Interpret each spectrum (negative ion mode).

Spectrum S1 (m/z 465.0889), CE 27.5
59.0139 : 10 C2H3O2- | 71.0138 : 10 C3H3O2- | 89.0245 : 4 C3H5O3- | 115.0036 : 38 C4H3O4- | 133.0143 : 100 C4H5O5-
Annotation: Ion C17H21O15-, likely [M-H]- of C17H22O15; structure open. (p = 0.74).

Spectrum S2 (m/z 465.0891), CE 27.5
59.0138 : 6 C2H3O2- | 71.0138 : 8 C3H3O2- | 89.0243 : 4 C3H5O3- | 115.0036 : 39 C4H3O4- | 133.0142 : 100 C4H5O5- | 169.0145 : 4 C7H5O5- | 406.1454 : 5
Annotation: Ion C17H21O15-, likely [M-H]- of C17H22O15; structure open. (p = 0.74).

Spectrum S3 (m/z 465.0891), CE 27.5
59.0138 : 6 C2H3O2- | 71.0138 : 8 C3H3O2- | 89.0243 : 4 C3H5O3- | 115.0036 : 39 C4H3O4- | 133.0142 : 100 C4H5O5- | 169.0145 : 4 C7H5O5- | 406.1454 : 5
Annotation: Ion C17H21O15-, likely [M-H]- of C17H22O15; structure open. (p = 0.74).

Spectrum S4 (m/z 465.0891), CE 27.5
71.0139 : 8 C3H3O2- | 115.0037 : 36 C4H3O4- | 133.0143 : 100 C4H5O5-
Annotation: Ion C17H21O15-, likely [M-H]- of C17H22O15; structure open. (p = 0.74).

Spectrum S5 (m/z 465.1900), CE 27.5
75.0087 : 5 C2H3O3- | 78.9590 : 100 O3P- | 96.9695 : 8 H2O4P- | 152.9959 : 82 C3H6O5P- | 267.1971 : 4 C16H27O3- loss of C4H7O7P | 465.1887 : 61 precursor
Annotation: Ion C20H34O10P-, likely [M-H]- of C20H35O10P; structure open. Likely class: Glycerophospholipids. (p = 0.79).

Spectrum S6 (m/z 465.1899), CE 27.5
78.9590 : 61 O3P- | 96.9696 : 6 H2O4P- | 152.9958 : 100 C3H6O5P- | 465.1884 : 52 precursor
Annotation: Ion C20H34O10P-, likely [M-H]- of C20H35O10P; structure open. Likely class: Glycerophospholipids. (p = 0.79).

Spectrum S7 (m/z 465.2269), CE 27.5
78.9590 : 36 O3P- | 96.9695 : 5 H2O4P- | 152.9959 : 100 C3H6O5P- | 465.2261 : 52 precursor
Annotation: Likely the lipid LPA 18:2;O2 (C21H39O9P, [M-H]-). (p = 0.88).

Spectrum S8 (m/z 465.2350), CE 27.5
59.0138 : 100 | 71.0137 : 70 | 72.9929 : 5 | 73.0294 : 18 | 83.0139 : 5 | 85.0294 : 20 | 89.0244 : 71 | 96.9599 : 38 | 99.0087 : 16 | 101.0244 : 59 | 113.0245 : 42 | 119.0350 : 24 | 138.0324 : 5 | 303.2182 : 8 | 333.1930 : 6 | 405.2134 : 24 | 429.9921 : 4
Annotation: Mass differences fit C2H4O2 to 405.2134. Candidate ion formulas, none certain: C21H37O11- (score 0.80, explains 87%); C22H33N4O7- (score 0.13, explains 87%). The first would be C19H34O9 as [M+CH3COO]-. Assuming C21H37O11-: fragment formulas: 405.2134 C19H33O9-, 333.1930 C16H29O7-, 303.2182 C16H31O5-, 119.0350 C4H7O4-, 113.0245 C5H5O3-, 101.0244 C4H5O3-, 99.0087 C4H3O3-, 89.0244 C3H5O3-, 85.0294 C4H5O2-, 83.0139 C4H3O2-, 73.0294 C3H5O2-, 72.9929 C2HO3-, 71.0137 C3H3O2-, 59.0138 C2H3O2-.

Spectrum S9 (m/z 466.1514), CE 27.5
71.0138 : 10 C3H3O2- | 115.0037 : 5 C4H3O4- | 130.0662 : 100 C9H8N- | 173.0607 : 12 C11H9O2- | 174.0556 : 6 C10H8NO2- | 190.0878 : 5 C11H12NO2- | 333.1021 : 5 | 348.1238 : 12 C21H18NO4- loss of C4H6O4 | 362.1403 : 5 C22H20NO4- loss of C3H4O4 | 378.1732 : 9 | 422.1630 : 16 C24H24NO6- loss of CO2 | 466.1516 : 96 precursor
Annotation: Best ion formula, uncertain: C25H24NO8-. (p = 0.58).

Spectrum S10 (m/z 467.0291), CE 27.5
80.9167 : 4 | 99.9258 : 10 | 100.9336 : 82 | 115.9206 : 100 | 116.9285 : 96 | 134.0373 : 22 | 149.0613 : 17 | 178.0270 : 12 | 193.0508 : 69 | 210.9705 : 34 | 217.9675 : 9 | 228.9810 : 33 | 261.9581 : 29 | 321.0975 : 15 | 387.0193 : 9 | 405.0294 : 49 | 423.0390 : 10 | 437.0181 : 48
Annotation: Mass differences fit CH2O to 437.0181, CO2 to 423.0390.

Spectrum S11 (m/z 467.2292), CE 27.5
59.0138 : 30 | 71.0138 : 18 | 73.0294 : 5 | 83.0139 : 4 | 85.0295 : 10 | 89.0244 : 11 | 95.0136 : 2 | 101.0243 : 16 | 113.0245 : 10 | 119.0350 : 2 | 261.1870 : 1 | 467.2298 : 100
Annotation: Candidate ion formulas, none certain: C24H35O9- (score 0.88, explains 89%). The first would be C24H36O9 as [M-H]-. Assuming C24H35O9-: assigned ions: 261.1870 C17H25O2-, 119.0350 C4H7O4-, 113.0245 C5H5O3-, 101.0243 C4H5O3-, 95.0136 C5H3O2-, 89.0244 C3H5O3-, 85.0295 C4H5O2-, 83.0139 C4H3O2-, 73.0294 C3H5O2-, 71.0138 C3H3O2-, 59.0138 C2H3O2-.

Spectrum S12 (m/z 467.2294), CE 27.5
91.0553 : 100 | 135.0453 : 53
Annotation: Candidate ion formulas, none certain: C24H35O9- (score 0.68, explains 83%). The first would be C24H36O9 as [M-H]-. Assuming C24H35O9-: assigned ions: 135.0453 C8H7O2-, 91.0553 C7H7-.

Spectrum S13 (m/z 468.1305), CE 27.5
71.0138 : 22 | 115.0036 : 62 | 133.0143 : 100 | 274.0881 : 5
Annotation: Candidate ion formulas, none certain: C24H22NO9- (score 0.87, explains 97%). The first would be C24H23NO9 as [M-H]-. Assuming C24H22NO9-: assigned ions: 274.0881 C18H12NO2-, 133.0143 C4H5O5-, 115.0036 C4H3O4-, 71.0138 C3H3O2-.

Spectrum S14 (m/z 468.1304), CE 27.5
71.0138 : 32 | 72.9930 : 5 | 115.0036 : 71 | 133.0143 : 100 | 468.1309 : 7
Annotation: Candidate ion formulas, none certain: C24H22NO9- (score 0.86, explains 100%). The first would be C24H23NO9 as [M-H]-. Assuming C24H22NO9-: assigned ions: 133.0143 C4H5O5-, 115.0036 C4H3O4-, 72.9930 C2HO3-, 71.0138 C3H3O2-.

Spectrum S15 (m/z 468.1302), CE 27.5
277.0750 : 5 | 278.0824 : 16 C17H12NO3- loss of C7H10O6 | 305.0697 : 13 C18H11NO4-• | 306.0774 : 100 C18H12NO4- loss of C6H10O5 | 308.0929 : 4 C18H14NO4- loss of C6H8O5 | 468.1300 : 33 precursor
Annotation: Ion C24H22NO9-, likely [M-H]- of C24H23NO9; structure open. (p = 0.80).

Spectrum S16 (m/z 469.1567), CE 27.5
191.0563 : 100 C7H11O6-
Annotation: Best ion formula, uncertain: C18H29O14-. (p = 0.57).

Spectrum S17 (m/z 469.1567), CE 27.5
191.0563 : 100 C7H11O6-
Annotation: Best ion formula, uncertain: C18H29O14-. (p = 0.57).

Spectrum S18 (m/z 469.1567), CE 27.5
191.0563 : 100 C7H11O6-
Annotation: Best ion formula, uncertain: C18H29O14-. (p = 0.65).

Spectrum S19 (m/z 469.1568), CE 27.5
191.0562 : 100 C7H11O6-
Annotation: Best ion formula, uncertain: C18H29O14-. (p = 0.57).

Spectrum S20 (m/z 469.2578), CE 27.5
152.9957 : 11 C3H6O5P- | 241.2175 : 100 C15H29O2- | 469.2575 : 44 precursor
Annotation: Likely the lipid LPG 15:0 (C21H43O9P, [M-H]-). (p = 0.81).

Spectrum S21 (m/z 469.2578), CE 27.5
78.9591 : 5 O3P- | 152.9958 : 23 C3H6O5P- | 241.2175 : 100 C15H29O2- | 469.2576 : 63 precursor
Annotation: Likely the lipid LPG 15:0 (C21H43O9P, [M-H]-). (p = 0.80).

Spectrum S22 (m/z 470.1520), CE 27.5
128.0353 : 100 C5H6NO3- | 470.1528 : 5 precursor
Annotation: Best ion formula, uncertain: C17H28NO14-. (p = 0.83).
Chance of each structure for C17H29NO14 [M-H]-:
- 0.11 NC(CCC(=O)OCC1OC(OC2(CO)OC(CO)C(O)C2O)C(O)C(O)C1O)C(=O)O
- 0.09 NC(CCC(=O)OCC1OC(OC2C(CO)OC(O)C(O)C2O)C(O)C(O)C1O)C(=O)O
- 0.09 NC(CCC(=O)OCC1(OC2OC(CO)C(O)C(O)C2O)OC(CO)C(O)C1O)C(=O)O
- 0.71 not listed

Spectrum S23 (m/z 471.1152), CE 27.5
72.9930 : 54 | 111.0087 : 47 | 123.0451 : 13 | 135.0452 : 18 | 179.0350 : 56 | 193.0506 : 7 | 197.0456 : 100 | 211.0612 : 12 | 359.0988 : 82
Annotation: Candidate ion formulas, none certain: C20H23O13- (score 0.79, explains 100%); C21H27O8S2- (score 0.12, explains 100%). The first would be C20H24O13 as [M-H]-. Assuming C20H23O13-: main product ions: 359.0988 C15H19O10-, 211.0612 C10H11O5-, 197.0456 C9H9O5-, 193.0506 C10H9O4-, 179.0350 C9H7O4-, 135.0452 C8H7O2-, 123.0451 C7H7O2-, 111.0087 C5H3O3-, 72.9930 C2HO3-.

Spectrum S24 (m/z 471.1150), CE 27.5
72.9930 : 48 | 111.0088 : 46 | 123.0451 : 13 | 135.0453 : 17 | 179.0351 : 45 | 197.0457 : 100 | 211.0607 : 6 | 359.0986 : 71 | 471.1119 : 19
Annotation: Candidate ion formulas, none certain: C20H23O13- (score 0.89, explains 96%); C21H27O8S2- (score 0.08, explains 96%). The first would be C20H24O13 as [M-H]-. Assuming C20H23O13-: assigned ions: 359.0986 C15H19O10-, 211.0607 C10H11O5-, 197.0457 C9H9O5-, 179.0351 C9H7O4-, 135.0453 C8H7O2-, 123.0451 C7H7O2-, 111.0088 C5H3O3-, 72.9930 C2HO3-.

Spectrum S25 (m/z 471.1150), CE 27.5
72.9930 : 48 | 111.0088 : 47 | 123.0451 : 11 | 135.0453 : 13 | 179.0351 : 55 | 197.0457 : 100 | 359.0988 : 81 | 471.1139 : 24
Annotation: Candidate ion formulas, none certain: C20H23O13- (score 0.85, explains 100%); C21H27O8S2- (score 0.10, explains 100%). The first would be C20H24O13 as [M-H]-. Assuming C20H23O13-: fragments: 359.0988 C15H19O10-, 197.0457 C9H9O5-, 179.0351 C9H7O4-, 135.0453 C8H7O2-, 123.0451 C7H7O2-, 111.0088 C5H3O3-, 72.9930 C2HO3-.

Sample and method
Study organism: Coptis chinensis
Mass spectrometer: Q Exactive
Data set: Reference metabolome of Coptis chinensis, several tissues, redundant spectra removed
